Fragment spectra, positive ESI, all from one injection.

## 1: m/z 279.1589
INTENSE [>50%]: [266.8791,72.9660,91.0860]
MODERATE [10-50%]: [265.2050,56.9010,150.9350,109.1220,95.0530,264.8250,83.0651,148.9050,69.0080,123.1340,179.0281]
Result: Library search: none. Formula: undetermined. tR 0.2 min.

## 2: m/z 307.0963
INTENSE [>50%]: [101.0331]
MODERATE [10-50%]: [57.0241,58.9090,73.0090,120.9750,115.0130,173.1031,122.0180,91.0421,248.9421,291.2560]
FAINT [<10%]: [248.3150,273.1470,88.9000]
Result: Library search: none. Formula: undetermined. tR 0.2 min.

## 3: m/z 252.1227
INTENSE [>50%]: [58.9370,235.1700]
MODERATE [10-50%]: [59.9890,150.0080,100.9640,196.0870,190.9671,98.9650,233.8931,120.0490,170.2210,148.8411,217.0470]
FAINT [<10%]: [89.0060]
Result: Ion formula probably C13H18NO4+. A better scan would help confirm this. Some main peaks are unassigned, so the spectrum may be mixed. tR 0.2 min.

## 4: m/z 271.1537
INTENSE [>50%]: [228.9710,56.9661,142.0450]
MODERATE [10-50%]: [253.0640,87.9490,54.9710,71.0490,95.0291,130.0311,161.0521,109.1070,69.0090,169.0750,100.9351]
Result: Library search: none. Formula: undetermined. tR 0.2 min.

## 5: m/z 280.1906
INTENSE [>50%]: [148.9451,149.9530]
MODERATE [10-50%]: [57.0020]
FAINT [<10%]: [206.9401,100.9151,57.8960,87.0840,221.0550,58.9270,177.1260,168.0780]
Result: Ion formula probably C16H26NO3+. Some main peaks are unassigned, so the spectrum may be mixed. tR 0.2 min.

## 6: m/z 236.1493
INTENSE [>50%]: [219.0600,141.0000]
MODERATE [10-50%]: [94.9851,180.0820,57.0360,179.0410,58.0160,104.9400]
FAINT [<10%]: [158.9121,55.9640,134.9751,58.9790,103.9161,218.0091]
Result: Ion formula probably C10H22NO5+. Another ion of the same compound would help confirm this. Some main peaks are unassigned, so the spectrum may be mixed. tR 0.2 min.

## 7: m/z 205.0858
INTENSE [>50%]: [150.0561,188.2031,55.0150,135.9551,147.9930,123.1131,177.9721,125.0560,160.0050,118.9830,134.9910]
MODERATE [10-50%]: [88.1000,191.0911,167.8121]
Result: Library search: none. Formula: undetermined. tR 0.2 min.

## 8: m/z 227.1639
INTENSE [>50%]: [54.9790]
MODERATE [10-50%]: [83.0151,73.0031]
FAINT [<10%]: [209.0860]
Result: Ion formula C13H23O3+; adduct and structure open. A better scan would help confirm this. Some main peaks are unassigned, so the spectrum may be mixed. tR 0.2 min.

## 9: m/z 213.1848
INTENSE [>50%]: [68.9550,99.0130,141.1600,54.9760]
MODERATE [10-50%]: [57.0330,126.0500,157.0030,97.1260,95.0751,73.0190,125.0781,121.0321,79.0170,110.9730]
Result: Ion formula probably C13H25O2+. Some main peaks are unassigned, so the spectrum may be mixed. tR 0.2 min.

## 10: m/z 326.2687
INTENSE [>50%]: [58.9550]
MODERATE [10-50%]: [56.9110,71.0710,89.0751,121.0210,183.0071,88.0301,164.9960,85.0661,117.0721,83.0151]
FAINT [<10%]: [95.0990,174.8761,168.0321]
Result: Ion formula probably C19H36NO3+. Some main peaks are unassigned, so the spectrum may be mixed. tR 0.3 min.

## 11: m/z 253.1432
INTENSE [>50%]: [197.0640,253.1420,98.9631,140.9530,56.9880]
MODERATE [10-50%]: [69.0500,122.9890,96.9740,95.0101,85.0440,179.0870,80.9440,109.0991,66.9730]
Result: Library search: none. Formula: undetermined. tR 0.3 min.

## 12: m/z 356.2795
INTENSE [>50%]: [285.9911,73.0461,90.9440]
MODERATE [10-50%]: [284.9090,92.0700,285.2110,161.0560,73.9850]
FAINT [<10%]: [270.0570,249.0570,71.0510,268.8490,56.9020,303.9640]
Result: Ion formula probably C20H38NO4+. Some main peaks are unassigned, so the spectrum may be mixed. tR 0.3 min.

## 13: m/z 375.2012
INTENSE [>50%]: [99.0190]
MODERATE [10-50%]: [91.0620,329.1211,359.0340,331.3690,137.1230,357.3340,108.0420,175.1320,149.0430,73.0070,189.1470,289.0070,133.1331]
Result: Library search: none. Formula: undetermined. tR 0.3 min.

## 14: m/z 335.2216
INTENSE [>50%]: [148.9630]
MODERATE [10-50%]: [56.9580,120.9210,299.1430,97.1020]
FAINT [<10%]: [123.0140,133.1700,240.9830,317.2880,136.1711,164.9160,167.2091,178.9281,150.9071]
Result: Ion formula probably C20H31O4+. tR 0.3 min.

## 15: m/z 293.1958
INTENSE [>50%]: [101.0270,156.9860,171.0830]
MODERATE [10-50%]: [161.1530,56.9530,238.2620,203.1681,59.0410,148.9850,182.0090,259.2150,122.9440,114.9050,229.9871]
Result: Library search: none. Formula: undetermined. Neutral losses: C5H8O4 to 161.1530. tR 0.3 min.

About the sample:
Species: Homo sapiens
Acquired on: Orbitrap Eclipse
Preparation in this study: NIST SRM 1950 plasma lipid extract, capillary nanoLC, nanoelectrospray, Orbitrap Eclipse; data-dependent MS/MS acquired in Orbitrap or linear ion trap.
Study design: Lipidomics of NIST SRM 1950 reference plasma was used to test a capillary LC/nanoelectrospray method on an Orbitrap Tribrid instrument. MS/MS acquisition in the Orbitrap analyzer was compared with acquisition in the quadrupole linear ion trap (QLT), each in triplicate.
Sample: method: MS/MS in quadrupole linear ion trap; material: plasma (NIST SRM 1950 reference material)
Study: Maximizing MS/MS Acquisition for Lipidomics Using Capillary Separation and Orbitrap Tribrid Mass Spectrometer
